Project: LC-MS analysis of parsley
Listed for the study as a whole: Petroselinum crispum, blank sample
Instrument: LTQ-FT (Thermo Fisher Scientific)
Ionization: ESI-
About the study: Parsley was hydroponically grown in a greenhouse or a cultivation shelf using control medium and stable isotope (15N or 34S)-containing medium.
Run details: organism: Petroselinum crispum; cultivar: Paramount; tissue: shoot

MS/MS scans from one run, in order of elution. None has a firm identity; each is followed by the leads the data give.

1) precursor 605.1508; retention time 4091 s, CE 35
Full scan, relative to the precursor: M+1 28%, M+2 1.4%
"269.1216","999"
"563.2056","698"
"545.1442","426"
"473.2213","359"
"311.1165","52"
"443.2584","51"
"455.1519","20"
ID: Best ion formula, uncertain: C28H29O15-. This scan alone may not settle the call. Much of the strong signal is not assigned to this ion.

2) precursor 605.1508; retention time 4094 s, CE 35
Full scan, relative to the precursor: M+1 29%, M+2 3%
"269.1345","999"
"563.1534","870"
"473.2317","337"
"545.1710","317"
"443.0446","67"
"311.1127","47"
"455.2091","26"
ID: Best ion formula, uncertain: C28H29O15-. This scan alone may not settle the call.

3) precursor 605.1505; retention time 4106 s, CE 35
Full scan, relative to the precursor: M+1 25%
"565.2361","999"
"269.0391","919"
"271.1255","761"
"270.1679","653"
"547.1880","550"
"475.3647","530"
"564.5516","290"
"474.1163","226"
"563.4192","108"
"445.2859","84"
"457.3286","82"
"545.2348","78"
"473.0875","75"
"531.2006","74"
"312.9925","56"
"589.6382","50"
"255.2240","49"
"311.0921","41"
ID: Best ion formula, uncertain: C28H29O15-. Much of the strong signal is not assigned to this ion.

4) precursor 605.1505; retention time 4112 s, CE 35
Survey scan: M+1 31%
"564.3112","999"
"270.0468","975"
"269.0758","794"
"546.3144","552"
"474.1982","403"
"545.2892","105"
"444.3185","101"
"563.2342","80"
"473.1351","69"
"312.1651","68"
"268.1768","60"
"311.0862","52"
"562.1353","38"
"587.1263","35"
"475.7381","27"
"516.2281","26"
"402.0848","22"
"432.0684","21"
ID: Best ion formula, uncertain: C28H29O15-. Much of the strong signal is not assigned to this ion.

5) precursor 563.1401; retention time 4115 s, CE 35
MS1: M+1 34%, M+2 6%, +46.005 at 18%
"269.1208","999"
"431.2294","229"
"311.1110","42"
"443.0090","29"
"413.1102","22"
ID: The ion is C26H27O14-. This scan alone may not settle the call.

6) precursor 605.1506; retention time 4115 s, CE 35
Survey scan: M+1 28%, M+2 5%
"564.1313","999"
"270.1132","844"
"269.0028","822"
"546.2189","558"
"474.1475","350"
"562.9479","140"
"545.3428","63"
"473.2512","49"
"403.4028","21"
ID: Best ion formula, uncertain: C28H29O15-. This scan alone may not settle the call. Much of the strong signal is not assigned to this ion.

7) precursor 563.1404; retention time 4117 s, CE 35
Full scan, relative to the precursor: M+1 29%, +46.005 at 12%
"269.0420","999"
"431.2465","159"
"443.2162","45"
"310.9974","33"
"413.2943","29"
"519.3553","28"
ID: The ion is C26H27O14-. This scan alone may not settle the call.

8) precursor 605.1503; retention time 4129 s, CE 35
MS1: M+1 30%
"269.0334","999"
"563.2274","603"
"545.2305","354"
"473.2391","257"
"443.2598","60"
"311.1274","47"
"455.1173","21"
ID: Best ion formula, uncertain: C28H29O15-. This scan alone may not settle the call. Much of the strong signal is not assigned to this ion.

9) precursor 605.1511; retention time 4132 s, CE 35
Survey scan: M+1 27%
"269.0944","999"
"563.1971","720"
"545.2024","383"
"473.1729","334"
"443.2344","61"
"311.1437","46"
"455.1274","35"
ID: Best ion formula, uncertain: C28H29O15-. This scan alone may not settle the call. Much of the strong signal is not assigned to this ion.

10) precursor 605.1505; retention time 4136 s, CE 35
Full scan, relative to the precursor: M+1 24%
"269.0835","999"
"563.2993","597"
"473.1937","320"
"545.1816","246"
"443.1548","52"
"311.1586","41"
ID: Best ion formula, uncertain: C28H29O15-. This scan alone may not settle the call. Much of the strong signal is not assigned to this ion.

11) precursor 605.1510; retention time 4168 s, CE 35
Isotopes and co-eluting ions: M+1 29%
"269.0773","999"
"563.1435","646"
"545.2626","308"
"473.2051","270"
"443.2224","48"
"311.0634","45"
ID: Best ion formula, uncertain: C28H29O15-. Much of the strong signal is not assigned to this ion.

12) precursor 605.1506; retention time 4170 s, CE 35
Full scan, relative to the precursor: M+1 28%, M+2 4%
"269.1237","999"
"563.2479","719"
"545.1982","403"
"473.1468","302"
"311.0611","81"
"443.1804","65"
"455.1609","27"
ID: Best ion formula, uncertain: C28H29O15-. This scan alone may not settle the call.

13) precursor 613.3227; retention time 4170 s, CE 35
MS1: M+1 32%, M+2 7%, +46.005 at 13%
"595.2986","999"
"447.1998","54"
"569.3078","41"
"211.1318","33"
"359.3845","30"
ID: Best ion formula, uncertain: C31H49O12-. This scan alone may not settle the call. Much of the strong signal is not assigned to this ion.

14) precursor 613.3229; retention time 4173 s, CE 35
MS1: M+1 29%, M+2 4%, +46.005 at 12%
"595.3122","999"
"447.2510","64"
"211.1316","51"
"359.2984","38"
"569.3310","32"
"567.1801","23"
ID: Best ion formula, uncertain: C31H49O12-. This scan alone may not settle the call.
Peak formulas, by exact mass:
  m/z 595.3122 C31H47O11- (loss of H2O)

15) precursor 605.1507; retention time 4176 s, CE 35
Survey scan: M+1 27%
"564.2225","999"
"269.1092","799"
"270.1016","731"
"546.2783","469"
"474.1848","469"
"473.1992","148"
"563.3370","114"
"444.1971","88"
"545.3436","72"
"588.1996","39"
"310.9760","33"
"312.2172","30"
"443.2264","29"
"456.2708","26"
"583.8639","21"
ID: Best ion formula, uncertain: C28H29O15-. This scan alone may not settle the call. Much of the strong signal is not assigned to this ion.

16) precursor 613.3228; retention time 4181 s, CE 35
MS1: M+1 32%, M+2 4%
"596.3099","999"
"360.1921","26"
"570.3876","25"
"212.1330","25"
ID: Best ion formula, uncertain: C31H49O12-. This scan alone may not settle the call. Much of the strong signal is not assigned to this ion.

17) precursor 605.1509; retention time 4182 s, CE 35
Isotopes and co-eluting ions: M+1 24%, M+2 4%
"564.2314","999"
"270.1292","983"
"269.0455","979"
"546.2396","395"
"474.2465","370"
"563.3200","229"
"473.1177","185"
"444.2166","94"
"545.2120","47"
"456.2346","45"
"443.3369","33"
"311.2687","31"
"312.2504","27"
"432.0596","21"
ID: Best ion formula, uncertain: C28H29O15-. This scan alone may not settle the call. Much of the strong signal is not assigned to this ion.

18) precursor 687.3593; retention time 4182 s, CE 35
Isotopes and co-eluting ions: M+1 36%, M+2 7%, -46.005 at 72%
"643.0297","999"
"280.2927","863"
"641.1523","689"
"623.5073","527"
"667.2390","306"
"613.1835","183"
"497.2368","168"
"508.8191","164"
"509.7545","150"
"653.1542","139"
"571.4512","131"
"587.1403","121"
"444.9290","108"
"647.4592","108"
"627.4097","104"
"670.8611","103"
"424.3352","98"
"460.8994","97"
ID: Best ion formula, uncertain: C34H55O14-. Much of the strong signal is not assigned to this ion.

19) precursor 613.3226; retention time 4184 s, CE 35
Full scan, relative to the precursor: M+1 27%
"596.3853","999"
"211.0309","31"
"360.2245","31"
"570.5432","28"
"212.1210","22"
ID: Best ion formula, uncertain: C31H49O12-. This scan alone may not settle the call. Much of the strong signal is not assigned to this ion.

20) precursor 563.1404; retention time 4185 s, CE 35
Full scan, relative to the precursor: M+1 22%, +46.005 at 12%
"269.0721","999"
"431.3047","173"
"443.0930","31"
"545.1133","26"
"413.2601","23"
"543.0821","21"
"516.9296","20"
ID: Best ion formula, uncertain: C26H27O14-. This scan alone may not settle the call. Much of the strong signal is not assigned to this ion.

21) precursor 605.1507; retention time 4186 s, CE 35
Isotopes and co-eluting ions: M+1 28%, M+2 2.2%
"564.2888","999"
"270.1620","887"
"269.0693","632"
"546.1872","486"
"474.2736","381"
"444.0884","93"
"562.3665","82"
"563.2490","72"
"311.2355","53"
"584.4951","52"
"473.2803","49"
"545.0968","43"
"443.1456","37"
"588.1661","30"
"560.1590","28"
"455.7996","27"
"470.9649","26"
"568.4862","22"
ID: Best ion formula, uncertain: C28H29O15-. Much of the strong signal is not assigned to this ion.

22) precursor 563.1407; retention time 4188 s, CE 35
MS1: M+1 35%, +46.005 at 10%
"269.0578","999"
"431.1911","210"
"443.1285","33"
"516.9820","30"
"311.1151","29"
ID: Best ion formula, uncertain: C26H27O14-. This scan alone may not settle the call. Much of the strong signal is not assigned to this ion.

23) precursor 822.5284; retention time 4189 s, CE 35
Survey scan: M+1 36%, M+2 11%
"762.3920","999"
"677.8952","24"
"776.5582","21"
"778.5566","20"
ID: Best ion formula, uncertain: C45H77NO10P-. Much of the strong signal is not assigned to this ion.

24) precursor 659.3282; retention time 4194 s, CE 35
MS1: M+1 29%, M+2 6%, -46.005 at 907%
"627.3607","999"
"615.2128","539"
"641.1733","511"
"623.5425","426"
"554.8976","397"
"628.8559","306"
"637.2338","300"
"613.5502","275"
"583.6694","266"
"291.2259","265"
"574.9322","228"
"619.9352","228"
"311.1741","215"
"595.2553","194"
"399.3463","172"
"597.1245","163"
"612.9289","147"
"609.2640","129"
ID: Best ion formula, uncertain: C32H51O14-. Much of the strong signal is not assigned to this ion.

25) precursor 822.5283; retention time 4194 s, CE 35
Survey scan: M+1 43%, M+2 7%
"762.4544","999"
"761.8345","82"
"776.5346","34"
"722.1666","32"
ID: Best ion formula, uncertain: C45H77NO10P-.
